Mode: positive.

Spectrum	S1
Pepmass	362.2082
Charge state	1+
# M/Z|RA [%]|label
116.071|100|C5H10NO2+
120.081|81|C8H10N+
219.149|49|C13H19N2O+ (C6H9NO3 lost)
72.081|45|C4H10N+
86.096|37|C5H12N+
70.065|34|C4H8N+
185.165|14|C10H21N2O+ (C9H7NO3 lost)
84.081|12|C5H10N+
247.144|12|C14H19N2O2+ (C5H9NO2 lost)
129.102|7|C6H13N2O+
213.160|6|C11H21N2O2+ (C8H7NO2 lost)
110.071|6|C5H8N3+
121.084|5|
220.153|5|
-> Ion C19H28N3O4+, likely [M+H]+ of C19H27N3O4; structure open. RT 2.4 min.
Possible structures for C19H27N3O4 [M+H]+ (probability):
  Val-Phe-Pro, CC(C)C(N)C(=O)NC(Cc1ccccc1)C(=O)N1CCCC1C(=O)O 0.43
  not listed 0.57

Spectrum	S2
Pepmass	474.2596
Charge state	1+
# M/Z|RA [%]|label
222.112|100|C12H16NO3+
474.260|49|C25H36N3O6+ (precursor)
165.055|19|C9H9O3+
123.044|11|C7H7O2+
236.128|8|C13H18NO3+
223.116|7|
72.081|5|C4H10N+
100.076|3|
293.185|2|
-> [M+H]+ of C25H35N3O6, probably Di-dihydrocaffeoyl spermidine, O=C(CCc1ccc(O)c(O)c1)NCCCCNCCCNC(=O)CCc1ccc(O)c(O)c1. RT 2.4 min.
Possible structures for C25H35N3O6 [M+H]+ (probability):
  Di-dihydrocaffeoyl spermidine, O=C(CCc1ccc(O)c(O)c1)NCCCCNCCCNC(=O)CCc1ccc(O)c(O)c1 0.82
  NCCCCN(CCCNC(=O)CCc1ccc(O)c(O)c1)C(=O)CCc1ccc(O)c(O)c1 0.06
  NCCCNCCCCN(C(=O)CCc1ccc(O)c(O)c1)C(=O)CCc1ccc(O)c(O)c1 0.03
  NCCCN(CCCCNC(=O)CCc1ccc(O)c(O)c1)C(=O)CCc1ccc(O)c(O)c1 0.03
  not listed 0.06

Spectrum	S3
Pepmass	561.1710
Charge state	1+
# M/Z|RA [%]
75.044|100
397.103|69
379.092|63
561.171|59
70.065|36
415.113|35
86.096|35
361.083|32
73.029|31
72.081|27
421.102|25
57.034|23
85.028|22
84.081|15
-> Losses from the precursor: C6H10O4 to 415.113. Tentative formulas, best first: C26H29N2O12+ (score 0.56, explains 91%). Top candidate: [M+H]+ of C26H28N2O12. If C26H29N2O12+: peaks explained: 415.113 C20H19N2O8+, 397.103 C20H17N2O7+, 379.092 C20H15N2O6+, 86.096 C5H12N+, 85.028 C4H5O2+, 84.081 C5H10N+, 75.044 C3H7O2+, 73.029 C3H5O2+, 72.081 C4H10N+, 70.065 C4H8N+, 57.034 C3H5O+. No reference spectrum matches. RT 2.4 min.

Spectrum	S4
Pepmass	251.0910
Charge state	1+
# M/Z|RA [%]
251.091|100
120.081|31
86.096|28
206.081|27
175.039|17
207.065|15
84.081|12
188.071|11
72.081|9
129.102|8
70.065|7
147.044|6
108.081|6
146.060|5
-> Small ions: 129.102 C6H13N2O+, 120.081 C8H10N+, 108.081 C7H10N+, 86.096 C5H12N+, 84.081 C5H10N+, 72.081 C4H10N+, 70.065 C4H8N+. No confident formula. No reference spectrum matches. RT 2.4 min.

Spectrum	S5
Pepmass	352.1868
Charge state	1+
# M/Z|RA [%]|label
86.097|100|C5H12N+
72.081|94|C4H10N+
239.137|91|
159.113|83|C7H15N2O2+ (C10H11NO3 lost)
70.065|71|C4H8N+
84.081|55|C5H10N+
136.076|51|C8H10NO+
129.102|46|C6H13N2O+
120.081|32|C8H10N+
187.108|28|C8H15N2O3+ (C9H11NO2 lost)
166.086|27|C9H12NO2+ (C8H14N2O3 lost)
110.071|26|C5H8N3+
154.084|24|
84.044|14|C4H6NO+
-> [M+H]+ of C17H25N3O5; a weak lead is Val-Ser-Phe, CC(C)C(N)C(=O)NC(CO)C(=O)NC(Cc1ccccc1)C(=O)O or something close to it. RT 2.5 min.
Possible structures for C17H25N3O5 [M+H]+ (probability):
  Val-Ser-Phe, CC(C)C(N)C(=O)NC(CO)C(=O)NC(Cc1ccccc1)C(=O)O 0.67
  Ser-Val-Phe, CC(C)C(NC(=O)C(N)CO)C(=O)NC(Cc1ccccc1)C(=O)O 0.04
  not listed 0.29

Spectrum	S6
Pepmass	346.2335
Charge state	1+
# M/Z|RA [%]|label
187.144|100|C9H19N2O2+ (C7H13NO3 lost)
86.096|85|C5H12N+
346.233|55|C16H32N3O5+ (precursor)
132.102|37|C6H14NO2+
120.081|33|C8H10N+
70.065|30|C4H8N+
84.081|30|C5H10N+
72.081|29|C4H10N+
74.060|20|C3H8NO+
129.102|18|C6H13N2O+
215.140|18|C10H19N2O3+ (C6H13NO2 lost)
101.071|14|C4H9N2O+
99.092|14|C5H11N2+
110.071|14|C5H8N3+
-> [M+H]+ of C16H31N3O5; a weak lead is Thr-Leu-Ile, CCC(C)C(NC(=O)C(CC(C)C)NC(=O)C(N)C(C)O)C(=O)O or something close to it. RT 2.5 min.
Possible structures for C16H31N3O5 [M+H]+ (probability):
  Thr-Ile-Ile, CCC(C)C(NC(=O)C(NC(=O)C(N)C(C)O)C(C)CC)C(=O)O 0.07
  Ile-Thr-Ile, CCC(C)C(N)C(=O)NC(C(=O)NC(C(=O)O)C(C)CC)C(C)O 0.05
  Thr-Leu-Ile, CCC(C)C(NC(=O)C(CC(C)C)NC(=O)C(N)C(C)O)C(=O)O 0.04
  Thr-Ile-Leu, CCC(C)C(NC(=O)C(N)C(C)O)C(=O)NC(CC(C)C)C(=O)O 0.03
  not listed 0.81

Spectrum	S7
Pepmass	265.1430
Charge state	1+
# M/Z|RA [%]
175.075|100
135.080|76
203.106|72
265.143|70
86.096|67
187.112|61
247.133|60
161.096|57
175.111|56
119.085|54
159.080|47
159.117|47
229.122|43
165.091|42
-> Losses from the precursor: H2O to 247.133, 2 H2O to 229.122, C6H10O4 to 119.085. Small ions: 159.117 C12H15+, 135.080 C9H11O+, 119.085 C9H11+, 86.096 C5H12N+. No confident formula. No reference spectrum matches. RT 2.4 min.

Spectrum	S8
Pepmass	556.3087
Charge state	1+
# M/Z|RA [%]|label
70.065|100|C4H8N+
101.071|48|C4H9N2O+
226.118|30|C10H16N3O3+
115.087|27|C5H11N2O+
127.086|27|C6H11N2O+
155.082|27|C7H11N2O2+
357.213|22|C16H29N4O5+ (C8H13N3O3 lost)
120.081|18|C8H10N+
86.096|17|C5H12N+
414.233|15|
84.044|14|C4H6NO+
172.108|13|C7H14N3O2+
72.081|12|C4H10N+
243.133|11|
-> Ion C24H42N7O8+, likely [M+H]+ of C24H41N7O8; structure open. Class: Polypeptides. A better scan would help confirm this. RT 2.4 min.

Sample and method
Organism: Homo sapiens
MS platform: Q Exactive
Preparation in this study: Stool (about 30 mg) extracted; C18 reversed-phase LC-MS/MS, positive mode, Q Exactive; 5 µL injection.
Material: feces
Clinical group: inflammatory bowel disease
Method: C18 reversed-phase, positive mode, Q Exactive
Project: SEED - Hyperbaric
Tags: stool
Repository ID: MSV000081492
